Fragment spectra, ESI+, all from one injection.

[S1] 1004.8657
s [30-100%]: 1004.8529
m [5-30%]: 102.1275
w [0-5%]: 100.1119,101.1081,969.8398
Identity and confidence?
Tentative composition C63H115NNaO6+. This ion alone may not settle the call. Confidence 0.82. Elutes at 10.1 min.

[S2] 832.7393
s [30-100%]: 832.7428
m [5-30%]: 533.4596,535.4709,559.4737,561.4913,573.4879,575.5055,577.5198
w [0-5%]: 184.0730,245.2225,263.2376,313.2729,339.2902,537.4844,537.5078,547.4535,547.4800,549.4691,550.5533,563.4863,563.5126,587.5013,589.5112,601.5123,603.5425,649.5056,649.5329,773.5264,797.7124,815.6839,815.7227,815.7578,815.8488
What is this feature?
Ion formula C52H98NO6+; adduct and structure open. Class: Glycerolipids. Confidence 1.00. Elutes at 10.1 min.

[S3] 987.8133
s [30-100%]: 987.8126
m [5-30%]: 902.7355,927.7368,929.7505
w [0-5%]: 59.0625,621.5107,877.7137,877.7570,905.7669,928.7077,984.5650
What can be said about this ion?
Tentatively the lipid PS O-50:2 (C56H108NO9P, [M+NH4]+). This scan alone may not settle the call. Confidence 0.68. Elutes at 10.2 min.

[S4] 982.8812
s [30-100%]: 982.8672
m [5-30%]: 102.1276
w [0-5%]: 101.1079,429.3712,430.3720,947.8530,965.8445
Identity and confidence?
Tentative composition C63H116NO6+. Confidence 0.72. Elutes at 10.4 min.

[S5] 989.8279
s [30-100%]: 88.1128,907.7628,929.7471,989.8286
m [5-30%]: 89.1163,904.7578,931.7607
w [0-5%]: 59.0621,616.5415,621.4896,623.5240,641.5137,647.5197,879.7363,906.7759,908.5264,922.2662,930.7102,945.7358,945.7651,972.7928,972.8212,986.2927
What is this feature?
Tentative composition C63H109N2O6+. This ion alone may not settle the call. Confidence 0.51. Elutes at 10.4 min.

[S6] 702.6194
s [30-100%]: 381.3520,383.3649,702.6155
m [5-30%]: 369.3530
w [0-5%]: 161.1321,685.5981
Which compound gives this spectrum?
Tentatively SE 28:1/20:5, CCC=CCC=CCC=CCC=CCC=CCCCC(=O)OC1CCC2(C)C(=CCC3C2CCC2(C)C(C(C)CCC(C)C(C)C)CCC32)C1 or a related isomer (C48H76O2, [M+NH4]+). Confidence 0.55. Elutes at 10.5 min.
Chance of each structure for C48H76O2 [M+NH4]+: SE 28:1/20:5, CCC=CCC=CCC=CCC=CCC=CCCCC(=O)OC1CCC2(C)C(=CCC3C2CCC2(C)C(C(C)CCC(C)C(C)C)CCC32)C1 (55%); other (45%)

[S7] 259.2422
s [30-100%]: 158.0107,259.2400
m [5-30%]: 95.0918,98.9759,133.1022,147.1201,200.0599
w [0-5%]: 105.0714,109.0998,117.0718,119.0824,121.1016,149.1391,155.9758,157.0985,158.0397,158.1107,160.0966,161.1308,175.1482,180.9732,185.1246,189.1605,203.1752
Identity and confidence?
Tentative composition C19H31+. This scan alone may not settle the call. Elutes at 10.6 min.

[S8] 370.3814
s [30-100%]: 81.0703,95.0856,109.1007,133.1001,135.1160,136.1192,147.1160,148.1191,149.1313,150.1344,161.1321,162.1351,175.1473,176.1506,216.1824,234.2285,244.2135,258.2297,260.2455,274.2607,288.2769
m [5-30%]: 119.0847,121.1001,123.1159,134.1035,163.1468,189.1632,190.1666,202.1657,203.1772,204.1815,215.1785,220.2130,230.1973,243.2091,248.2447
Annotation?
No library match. Formula: undetermined. Small ions: 161.1321 C12H17+, 147.1160 C11H15+, 135.1160 C10H15+, 109.1007 C8H13+, 95.0856 C7H11+. Elutes at 10.6 min.

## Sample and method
Species: Mus musculus
Sample: time: 24 weeks of age; treatment: high-fat diet, diet reversed to control; strain: C57BL/6; material: plasma
Study: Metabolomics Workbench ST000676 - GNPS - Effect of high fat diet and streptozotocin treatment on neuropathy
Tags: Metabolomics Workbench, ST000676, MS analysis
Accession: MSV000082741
